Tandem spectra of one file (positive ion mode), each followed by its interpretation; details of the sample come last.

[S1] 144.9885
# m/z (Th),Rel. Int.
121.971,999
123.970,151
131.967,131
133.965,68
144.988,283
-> Reads as inorganic or metal-containing ion. (p = 0.80). It comes off at 9.9 min.

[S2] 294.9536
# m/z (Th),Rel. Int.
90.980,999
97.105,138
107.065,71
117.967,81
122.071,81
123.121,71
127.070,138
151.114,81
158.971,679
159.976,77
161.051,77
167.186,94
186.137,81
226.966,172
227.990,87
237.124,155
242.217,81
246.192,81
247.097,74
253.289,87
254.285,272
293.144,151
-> Unknown. It comes off at 10.0 min.

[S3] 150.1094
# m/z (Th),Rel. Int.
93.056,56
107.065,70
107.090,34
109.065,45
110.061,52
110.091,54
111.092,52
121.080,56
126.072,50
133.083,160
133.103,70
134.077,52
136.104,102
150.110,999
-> Mass differences fit NH3 to 133.083. It comes off at 10.0 min.

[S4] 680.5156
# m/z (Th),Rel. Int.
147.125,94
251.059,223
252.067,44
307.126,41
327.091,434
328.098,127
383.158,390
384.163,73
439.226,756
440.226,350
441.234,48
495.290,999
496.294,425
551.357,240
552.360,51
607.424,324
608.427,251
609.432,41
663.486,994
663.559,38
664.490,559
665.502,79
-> Candidate ion formulas, none certain: C45H66N3O2+, score 0.27. Mass differences fit NH3 to 663.486. It comes off at 9.6 min.

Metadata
Instrument: maXis
Run type: blank
Method: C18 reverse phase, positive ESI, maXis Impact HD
Project: HMP cultures full set
Tags: bacteria, cultures, gut
Repository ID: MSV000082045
